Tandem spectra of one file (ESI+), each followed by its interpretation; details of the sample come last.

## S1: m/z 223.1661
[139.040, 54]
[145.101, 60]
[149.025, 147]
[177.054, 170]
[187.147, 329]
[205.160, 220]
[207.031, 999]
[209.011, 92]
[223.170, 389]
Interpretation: Likely formula C14H22O2 ([M+H]+, ion C14H23O2+). tR 19.6 min.

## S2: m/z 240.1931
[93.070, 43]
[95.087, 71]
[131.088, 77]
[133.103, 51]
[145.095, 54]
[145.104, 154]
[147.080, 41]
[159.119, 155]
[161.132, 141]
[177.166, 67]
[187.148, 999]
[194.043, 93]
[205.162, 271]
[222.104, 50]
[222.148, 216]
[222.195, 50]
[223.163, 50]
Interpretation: Ion formula probably C14H26NO2+. tR 19.6 min.
Fragment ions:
93.070 C7H9+
95.087 C7H11+
131.088 C10H11+
159.119 C12H15+ (loss of C2H11NO2)
161.132 C12H17+ (loss of C2H9NO2)
177.166 C13H21+ (loss of CH5NO2)
187.148 C14H19+ (loss of 2 H2O + NH3)

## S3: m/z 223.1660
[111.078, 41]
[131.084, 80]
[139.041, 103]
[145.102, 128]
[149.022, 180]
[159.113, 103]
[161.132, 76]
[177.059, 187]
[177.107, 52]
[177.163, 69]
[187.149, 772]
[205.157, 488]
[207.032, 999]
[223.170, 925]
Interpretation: Likely formula C14H22O2 ([M+H]+, ion C14H23O2+). tR 19.6 min.

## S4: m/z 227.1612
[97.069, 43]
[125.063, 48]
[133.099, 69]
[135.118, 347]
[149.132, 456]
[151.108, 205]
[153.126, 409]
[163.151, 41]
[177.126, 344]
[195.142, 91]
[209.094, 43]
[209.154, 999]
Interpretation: Tentatively Methyl dihydrojasmonate, CCCCCC1C(=O)CCC1CC(=O)OC (C13H22O3, [M+H]+). tR 19.6 min.
Possible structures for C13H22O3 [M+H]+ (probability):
0.67 Methyl dihydrojasmonate, CCCCCC1C(=O)CCC1CC(=O)OC
0.05 CCCCC1OC2CC(CC(=O)OC)C1C2
0.28 not listed
Fragment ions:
135.118 C10H15+ (loss of C3H8O3)
149.132 C11H17+ (loss of C2H6O3)
153.126 C10H17O+ (loss of C3H6O2)
177.126 C12H17O+ (loss of CH6O2)
209.154 C13H21O2+ (loss of H2O)

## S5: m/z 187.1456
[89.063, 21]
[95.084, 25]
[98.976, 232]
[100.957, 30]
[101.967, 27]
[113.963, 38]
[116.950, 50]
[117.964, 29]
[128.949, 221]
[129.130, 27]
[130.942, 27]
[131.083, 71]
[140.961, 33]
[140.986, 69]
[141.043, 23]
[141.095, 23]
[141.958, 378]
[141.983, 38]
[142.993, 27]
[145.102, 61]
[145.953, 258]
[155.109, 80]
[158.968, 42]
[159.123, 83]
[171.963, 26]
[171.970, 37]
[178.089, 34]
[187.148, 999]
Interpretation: The ion is C14H19+. May be an in-source fragment. Much of the strong signal is not assigned to this ion. tR 19.6 min.

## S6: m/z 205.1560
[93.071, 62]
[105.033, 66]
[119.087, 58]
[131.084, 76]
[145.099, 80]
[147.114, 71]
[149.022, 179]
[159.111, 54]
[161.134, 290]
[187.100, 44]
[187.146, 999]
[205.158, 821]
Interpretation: Ion formula probably C14H21O+. This ion alone may not settle the call. tR 19.7 min.
Fragment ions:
93.071 C7H9+
105.033 C7H5O+
119.087 C9H11+ (loss of C5H10O)
161.134 C12H17+ (loss of C2H4O)
187.146 C14H19+ (loss of H2O)
205.158 C14H21O+ precursor

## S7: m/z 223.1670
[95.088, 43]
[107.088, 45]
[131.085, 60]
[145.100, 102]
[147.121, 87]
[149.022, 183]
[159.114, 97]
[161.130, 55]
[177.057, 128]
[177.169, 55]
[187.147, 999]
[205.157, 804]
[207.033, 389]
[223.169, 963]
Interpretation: Likely formula C14H22O2 ([M+H]+, ion C14H23O2+). tR 19.7 min.
Fragment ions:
145.100 C11H13+ (loss of C3H10O2)
187.147 C14H19+ (loss of 2 H2O)
205.157 C14H21O+ (loss of H2O)
223.169 C14H23O2+ precursor

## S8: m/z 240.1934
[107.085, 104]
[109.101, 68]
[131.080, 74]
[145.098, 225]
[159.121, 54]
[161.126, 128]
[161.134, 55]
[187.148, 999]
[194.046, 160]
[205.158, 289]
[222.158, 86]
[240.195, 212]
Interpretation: The ion is C14H26NO2+. A better scan would help confirm this. tR 19.7 min.
Fragment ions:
107.085 C8H11+
109.101 C8H13+
161.134 C12H17+ (loss of C2H9NO2)
187.148 C14H19+ (loss of 2 H2O + NH3)
205.158 C14H21O+ (loss of H2O + NH3)
240.195 C14H26NO2+ precursor

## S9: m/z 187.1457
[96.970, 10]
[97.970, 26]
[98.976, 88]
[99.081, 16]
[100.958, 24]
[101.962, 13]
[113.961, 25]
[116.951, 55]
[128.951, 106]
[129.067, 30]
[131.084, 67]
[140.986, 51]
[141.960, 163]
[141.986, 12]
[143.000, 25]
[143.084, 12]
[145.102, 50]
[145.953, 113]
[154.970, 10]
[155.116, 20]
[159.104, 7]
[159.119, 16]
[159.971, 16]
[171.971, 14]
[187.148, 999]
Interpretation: Ion formula probably C14H19+. This ion alone may not settle the call. tR 19.7 min.

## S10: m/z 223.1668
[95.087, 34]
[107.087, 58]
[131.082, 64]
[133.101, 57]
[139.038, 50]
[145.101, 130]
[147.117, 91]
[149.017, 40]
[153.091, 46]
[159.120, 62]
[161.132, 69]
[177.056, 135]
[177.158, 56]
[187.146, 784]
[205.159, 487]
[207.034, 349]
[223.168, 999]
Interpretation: Likely formula C14H22O2 ([M+H]+, ion C14H23O2+). tR 19.7 min.
Fragment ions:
95.087 C7H11+
107.087 C8H11+
133.101 C10H13+ (loss of C4H10O2)
145.101 C11H13+ (loss of C3H10O2)
147.117 C11H15+ (loss of C3H8O2)
153.091 C9H13O2+ (loss of C5H10)
161.132 C12H17+ (loss of C2H6O2)
187.146 C14H19+ (loss of 2 H2O)
205.159 C14H21O+ (loss of H2O)
223.168 C14H23O2+ precursor

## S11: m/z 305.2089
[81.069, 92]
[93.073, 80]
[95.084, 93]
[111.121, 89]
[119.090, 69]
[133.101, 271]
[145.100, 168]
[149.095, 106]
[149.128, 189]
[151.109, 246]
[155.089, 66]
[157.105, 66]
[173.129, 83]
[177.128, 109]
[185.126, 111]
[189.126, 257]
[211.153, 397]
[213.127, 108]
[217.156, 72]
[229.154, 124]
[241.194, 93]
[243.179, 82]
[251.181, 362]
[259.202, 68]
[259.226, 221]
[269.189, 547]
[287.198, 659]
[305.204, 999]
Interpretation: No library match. No formula scored well. Losses from the precursor: H2O to 287.198, 2 H2O to 269.189, CH2O2 to 259.202, CH2O2 + H2O to 241.194. tR 19.7 min.

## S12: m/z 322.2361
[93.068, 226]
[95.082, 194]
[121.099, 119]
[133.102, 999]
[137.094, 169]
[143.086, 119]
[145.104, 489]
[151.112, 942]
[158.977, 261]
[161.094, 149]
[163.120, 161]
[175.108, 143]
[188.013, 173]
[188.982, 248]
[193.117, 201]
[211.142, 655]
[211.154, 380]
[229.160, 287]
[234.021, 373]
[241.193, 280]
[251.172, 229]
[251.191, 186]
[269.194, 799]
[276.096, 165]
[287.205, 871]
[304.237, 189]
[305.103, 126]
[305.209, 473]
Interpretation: Ion formula probably C19H32NO3+. Much of the strong signal is not assigned to this ion. tR 19.8 min.

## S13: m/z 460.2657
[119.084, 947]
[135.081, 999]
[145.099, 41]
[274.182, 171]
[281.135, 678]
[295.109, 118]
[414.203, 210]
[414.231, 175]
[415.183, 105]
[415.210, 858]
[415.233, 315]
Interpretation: Ion formula probably C26H38NO6+. tR 19.8 min.
Fragment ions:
119.084 C9H11+
135.081 C9H11O+
145.099 C11H13+
274.182 C17H24NO2+
414.231 C24H32NO5+ (loss of C2H6O)
415.210 C24H31O6+ (loss of C2H7N)

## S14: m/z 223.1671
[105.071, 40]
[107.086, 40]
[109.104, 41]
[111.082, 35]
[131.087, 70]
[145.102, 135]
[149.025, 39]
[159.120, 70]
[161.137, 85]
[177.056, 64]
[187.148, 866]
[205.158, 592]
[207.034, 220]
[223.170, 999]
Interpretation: Likely formula C14H22O2 ([M+H]+, ion C14H23O2+). tR 19.8 min.
Fragment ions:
105.071 C8H9+
107.086 C8H11+
111.082 C7H11O+
145.102 C11H13+ (loss of C3H10O2)
187.148 C14H19+ (loss of 2 H2O)
205.158 C14H21O+ (loss of H2O)
223.170 C14H23O2+ precursor

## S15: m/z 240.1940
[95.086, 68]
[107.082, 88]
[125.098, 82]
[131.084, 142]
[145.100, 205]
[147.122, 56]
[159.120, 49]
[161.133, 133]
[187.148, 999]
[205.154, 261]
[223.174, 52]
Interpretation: Ion formula probably C14H26NO2+. tR 19.8 min.
Fragment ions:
95.086 C7H11+
131.084 C10H11+
145.100 C11H13+ (loss of C3H13NO2)
161.133 C12H17+ (loss of C2H9NO2)
187.148 C14H19+ (loss of 2 H2O + NH3)

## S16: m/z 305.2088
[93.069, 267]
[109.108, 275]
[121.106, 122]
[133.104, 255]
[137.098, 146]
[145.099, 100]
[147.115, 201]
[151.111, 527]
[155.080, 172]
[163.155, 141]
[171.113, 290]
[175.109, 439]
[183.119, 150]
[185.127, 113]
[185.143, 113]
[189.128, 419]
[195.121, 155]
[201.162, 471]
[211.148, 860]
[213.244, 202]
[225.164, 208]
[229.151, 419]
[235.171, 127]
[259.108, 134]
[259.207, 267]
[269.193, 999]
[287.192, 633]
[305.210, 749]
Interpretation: Ion formula probably C19H29O3+. tR 19.8 min.
Possible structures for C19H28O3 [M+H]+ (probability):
0.25 11-Ketoandrosterone, CC12CC(=O)C3C(CCC4CC(O)CCC43C)C1CCC2=O
0.09 4,5-Epoxy-17beta-hydroxy-5-androstan-3-one, CC12CCC3C(CCC45OC4C(=O)CCC35C)C1CCC2O
0.04 CC12CCC3C(CC(=O)C4CC(O)CCC43C)C1CC(=O)C2
0.62 not listed
Fragment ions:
93.069 C7H9+
147.115 C11H15+
151.111 C10H15O+
189.128 C13H17O+
201.162 C15H21+
211.148 C16H19+ (loss of C3H10O3)
225.164 C17H21+ (loss of C2H8O3)
235.171 C15H23O2+ (loss of C4H6O)
259.207 C18H27O+ (loss of CH2O2)
269.193 C19H25O+ (loss of 2 H2O)
305.210 C19H29O3+ precursor

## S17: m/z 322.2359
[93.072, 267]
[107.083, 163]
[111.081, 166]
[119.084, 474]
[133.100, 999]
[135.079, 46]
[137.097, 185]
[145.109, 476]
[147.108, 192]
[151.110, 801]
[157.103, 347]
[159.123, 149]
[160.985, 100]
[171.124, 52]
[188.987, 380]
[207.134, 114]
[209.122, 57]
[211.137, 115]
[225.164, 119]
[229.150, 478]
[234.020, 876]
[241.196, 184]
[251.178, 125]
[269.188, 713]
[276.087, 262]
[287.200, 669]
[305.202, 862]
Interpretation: Ion formula probably C19H32NO3+. tR 19.9 min.

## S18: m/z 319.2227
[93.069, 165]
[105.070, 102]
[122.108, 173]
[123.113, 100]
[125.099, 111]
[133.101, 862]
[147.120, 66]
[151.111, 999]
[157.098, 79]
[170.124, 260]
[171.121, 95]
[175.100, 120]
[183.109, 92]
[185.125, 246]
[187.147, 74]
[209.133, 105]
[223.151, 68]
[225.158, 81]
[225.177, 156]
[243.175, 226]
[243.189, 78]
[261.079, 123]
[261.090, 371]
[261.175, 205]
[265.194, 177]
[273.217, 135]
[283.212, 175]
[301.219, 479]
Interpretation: Likely formula C20H30O3 ([M+H]+, ion C20H31O3+). A better scan would help confirm this. tR 20.0 min.
Fragment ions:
93.069 C7H9+
105.070 C8H9+
133.101 C10H13+
151.111 C10H15O+
187.147 C14H19+
243.175 C17H23O+ (loss of C3H8O2)
265.194 C20H25+ (loss of 3 H2O)
301.219 C20H29O2+ (loss of H2O)

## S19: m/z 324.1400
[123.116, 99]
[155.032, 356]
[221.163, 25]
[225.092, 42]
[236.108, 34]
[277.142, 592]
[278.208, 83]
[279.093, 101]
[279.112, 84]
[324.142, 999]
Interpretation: Likely formula C14H23NO6 ([M+Na]+, ion C14H23NNaO6+). tR 20.0 min.

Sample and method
Sample origin: Aspergillus sydowii
MS platform: TripleTOF 5600
Preparation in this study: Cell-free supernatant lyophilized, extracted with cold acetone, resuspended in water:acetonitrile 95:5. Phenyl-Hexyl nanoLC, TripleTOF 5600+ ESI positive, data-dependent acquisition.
Treatment: 1 M NaCl (optimal)
Method: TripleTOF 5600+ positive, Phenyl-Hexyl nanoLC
Time: 4 days
Strain: EXF-12860
Material: culture supernatant
Data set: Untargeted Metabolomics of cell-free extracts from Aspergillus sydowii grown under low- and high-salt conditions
